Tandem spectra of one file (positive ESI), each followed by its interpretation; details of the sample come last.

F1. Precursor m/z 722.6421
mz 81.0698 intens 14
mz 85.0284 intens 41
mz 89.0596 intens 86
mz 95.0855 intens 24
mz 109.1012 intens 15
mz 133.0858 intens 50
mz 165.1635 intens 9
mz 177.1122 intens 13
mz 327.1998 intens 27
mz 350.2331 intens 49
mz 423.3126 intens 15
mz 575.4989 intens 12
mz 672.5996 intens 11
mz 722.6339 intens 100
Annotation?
Low-mass fragments fit 165.1635 C12H21+, 109.1012 C8H13+, 95.0855 C7H11+, 89.0596 C4H9O2+, 85.0284 C4H5O2+, 81.0698 C6H9+. No confident formula. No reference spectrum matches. tR 12.8 min.

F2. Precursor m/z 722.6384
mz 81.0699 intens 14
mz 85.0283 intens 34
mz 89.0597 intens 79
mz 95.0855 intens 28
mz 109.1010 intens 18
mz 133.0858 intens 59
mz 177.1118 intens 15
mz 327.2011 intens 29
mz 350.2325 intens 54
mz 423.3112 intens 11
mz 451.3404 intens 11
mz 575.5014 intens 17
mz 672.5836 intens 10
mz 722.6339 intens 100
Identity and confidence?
Low-mass fragments fit 109.1010 C8H13+, 95.0855 C7H11+, 89.0597 C4H9O2+, 85.0283 C4H5O2+, 81.0699 C6H9+. No confident formula. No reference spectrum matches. tR 12.8 min.

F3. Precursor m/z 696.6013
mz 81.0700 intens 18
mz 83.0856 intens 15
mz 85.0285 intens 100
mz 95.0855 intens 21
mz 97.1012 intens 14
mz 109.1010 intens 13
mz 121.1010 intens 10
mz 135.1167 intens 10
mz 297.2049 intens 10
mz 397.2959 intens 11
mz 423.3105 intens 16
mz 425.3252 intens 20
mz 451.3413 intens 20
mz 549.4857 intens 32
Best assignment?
Low-mass fragments fit 135.1167 C10H15+, 121.1010 C9H13+, 109.1010 C8H13+, 97.1012 C7H13+, 95.0855 C7H11+, 85.0285 C4H5O2+, 83.0856 C6H11+, 81.0700 C6H9+. No confident formula. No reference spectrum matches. tR 12.8 min.

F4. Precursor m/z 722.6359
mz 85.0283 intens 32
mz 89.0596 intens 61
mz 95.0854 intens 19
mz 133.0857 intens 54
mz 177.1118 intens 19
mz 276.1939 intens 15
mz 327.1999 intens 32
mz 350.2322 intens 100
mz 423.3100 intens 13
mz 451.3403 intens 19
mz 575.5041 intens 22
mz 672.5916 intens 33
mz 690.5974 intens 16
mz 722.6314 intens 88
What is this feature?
Low-mass fragments fit 95.0854 C7H11+, 89.0596 C4H9O2+, 85.0283 C4H5O2+. No confident formula. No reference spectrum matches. tR 12.8 min.

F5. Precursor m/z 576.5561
mz 89.0597 intens 66
mz 107.0704 intens 7 "C4H11O3+"
mz 133.0857 intens 39
mz 151.0962 intens 7 "C6H15O4+"
mz 177.1121 intens 7
mz 195.1225 intens 100 "C8H19O5+"
mz 377.3250 intens 3
Annotation?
Likely formula C34H70O5 ([M+NH4]+, ion C34H74NO5+). (p = 0.87). tR 12.9 min.
Possible structures for C34H70O5 [M+NH4]+ (probability): CCCCCCCCCCCCCCCCCCCCCCCCCCOCCOCCOCCOCCO (in silico) 0.17; CCCCCCCCCCCCCOCCOCCOCCOCCOCCCCCCCCCCCCC 0.07; something else 0.76

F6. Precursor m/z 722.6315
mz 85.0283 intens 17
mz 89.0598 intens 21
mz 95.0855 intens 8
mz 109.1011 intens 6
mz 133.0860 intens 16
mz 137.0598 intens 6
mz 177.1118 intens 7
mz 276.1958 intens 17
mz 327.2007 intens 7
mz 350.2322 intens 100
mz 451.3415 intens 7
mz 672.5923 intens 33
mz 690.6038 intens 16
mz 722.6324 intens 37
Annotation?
Losses from the precursor: CH4O to 690.6038. Low-mass fragments fit 109.1011 C8H13+, 95.0855 C7H11+, 89.0598 C4H9O2+, 85.0283 C4H5O2+. No confident formula. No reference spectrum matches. tR 12.9 min.

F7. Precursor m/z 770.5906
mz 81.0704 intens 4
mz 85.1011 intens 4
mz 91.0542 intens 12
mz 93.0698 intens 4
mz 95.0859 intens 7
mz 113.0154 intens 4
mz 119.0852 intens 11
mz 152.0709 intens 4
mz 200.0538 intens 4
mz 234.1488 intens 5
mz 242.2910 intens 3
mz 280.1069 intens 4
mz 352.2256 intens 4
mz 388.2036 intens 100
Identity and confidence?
Low-mass fragments fit 119.0852 C9H11+, 95.0859 C7H11+, 91.0542 C7H7+. No confident formula. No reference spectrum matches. tR 12.9 min.

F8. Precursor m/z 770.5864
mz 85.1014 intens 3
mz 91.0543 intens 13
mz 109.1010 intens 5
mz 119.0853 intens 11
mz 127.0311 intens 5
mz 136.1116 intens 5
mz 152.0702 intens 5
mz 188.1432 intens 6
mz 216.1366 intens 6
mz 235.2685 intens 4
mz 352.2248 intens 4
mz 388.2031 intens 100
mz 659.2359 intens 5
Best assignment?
Low-mass fragments fit 136.1116 C9H14N+, 119.0853 C9H11+, 91.0543 C7H7+. No confident formula. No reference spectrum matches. tR 12.9 min.

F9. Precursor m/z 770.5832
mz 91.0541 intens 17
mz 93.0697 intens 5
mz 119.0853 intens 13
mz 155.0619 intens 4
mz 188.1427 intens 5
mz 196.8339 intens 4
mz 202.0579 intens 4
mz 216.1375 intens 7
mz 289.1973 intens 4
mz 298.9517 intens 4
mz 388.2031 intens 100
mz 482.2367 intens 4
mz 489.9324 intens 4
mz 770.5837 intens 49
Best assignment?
Low-mass fragments fit 119.0853 C9H11+, 93.0697 C7H9+, 91.0541 C7H7+. No confident formula. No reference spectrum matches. tR 13.1 min.

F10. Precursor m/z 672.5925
mz 81.0698 intens 6 "C6H9+"
mz 85.1012 intens 6 "C6H13+"
mz 95.0852 intens 7 "C7H11+"
mz 109.1010 intens 9 "C8H13+"
mz 128.0707 intens 7 "C6H10NO2+"
mz 177.1264 intens 15 "C12H17O+"
mz 179.1433 intens 27 "C12H19O+"
mz 205.1593 intens 7 "C14H21O+"
mz 236.1646 intens 43 "C14H22NO2+"
mz 344.3523 intens 22 "C21H46NO2+"
mz 402.2996 intens 93 "C25H40NO3+"
mz 404.3164 intens 14 "C25H42NO3+"
mz 654.5775 intens 30 "C43H76NO3+ (loss of H2O)"
mz 672.5923 intens 100 "C43H78NO4+ (precursor)"
Which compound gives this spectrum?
Tentative composition C43H78NO4+. (p = 0.64). tR 13.1 min.

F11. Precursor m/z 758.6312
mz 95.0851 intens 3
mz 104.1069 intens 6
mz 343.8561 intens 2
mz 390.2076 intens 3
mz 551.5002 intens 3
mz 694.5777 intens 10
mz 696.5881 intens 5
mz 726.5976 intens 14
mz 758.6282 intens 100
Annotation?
Low-mass fragments fit 104.1069 C5H14NO+, 95.0851 C7H11+. No confident formula. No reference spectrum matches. tR 13.2 min.

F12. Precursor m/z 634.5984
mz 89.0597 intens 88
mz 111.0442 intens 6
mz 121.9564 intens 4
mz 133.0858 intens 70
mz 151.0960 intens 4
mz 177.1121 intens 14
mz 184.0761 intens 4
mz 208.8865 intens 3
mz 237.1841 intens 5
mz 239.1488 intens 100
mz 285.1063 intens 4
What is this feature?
Low-mass fragments fit 111.0442 C6H7O2+, 89.0597 C4H9O2+. No confident formula. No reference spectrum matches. tR 13.2 min.

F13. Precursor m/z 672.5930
mz 85.1010 intens 7 "C6H13+"
mz 177.1268 intens 11 "C12H17O+"
mz 179.1433 intens 18 "C12H19O+"
mz 205.1606 intens 5
mz 236.1643 intens 32 "C14H22NO2+"
mz 329.2460 intens 7 "C22H33O2+"
mz 344.3508 intens 15 "C21H46NO2+"
mz 402.3002 intens 70 "C25H40NO3+"
mz 404.3202 intens 6
mz 516.9434 intens 6
mz 622.0496 intens 5
mz 643.7324 intens 5
mz 654.5925 intens 23
mz 672.5933 intens 100 "C43H78NO4+ (precursor)"
What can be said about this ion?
Tentative composition C43H78NO4+. (p = 0.64). tR 13.2 min.

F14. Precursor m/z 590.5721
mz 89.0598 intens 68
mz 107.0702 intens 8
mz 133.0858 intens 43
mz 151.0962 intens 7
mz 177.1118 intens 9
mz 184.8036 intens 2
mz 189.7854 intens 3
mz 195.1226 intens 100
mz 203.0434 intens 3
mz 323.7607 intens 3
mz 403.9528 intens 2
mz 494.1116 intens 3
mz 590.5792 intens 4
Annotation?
Low-mass fragments fit 107.0702 C4H11O3+, 89.0598 C4H9O2+. No confident formula. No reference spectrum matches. tR 13.5 min.

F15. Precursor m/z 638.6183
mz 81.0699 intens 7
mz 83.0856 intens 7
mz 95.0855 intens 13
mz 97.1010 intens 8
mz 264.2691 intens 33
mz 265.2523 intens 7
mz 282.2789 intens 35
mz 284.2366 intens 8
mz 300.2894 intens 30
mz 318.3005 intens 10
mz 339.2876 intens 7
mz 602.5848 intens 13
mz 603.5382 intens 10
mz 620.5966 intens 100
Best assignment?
Low-mass fragments fit 97.1010 C7H13+, 95.0855 C7H11+, 83.0856 C6H11+, 81.0699 C6H9+. No confident formula. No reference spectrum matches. tR 13.6 min.

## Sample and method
Organism: Tunicata
Acquired on: 6545 Q-TOF LC/MS
Study design: Tunicates (mainly Didemnum and Lissoclinum) were collected in 2018 and extracted for LC-MS/MS natural product profiling. The runs are specimen extracts, fractions and blanks.
Preparation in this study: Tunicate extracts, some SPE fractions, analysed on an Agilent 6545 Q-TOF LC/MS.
Material: tunicate
Method: Agilent 6545 Q-TOF LC/MS
Dataset: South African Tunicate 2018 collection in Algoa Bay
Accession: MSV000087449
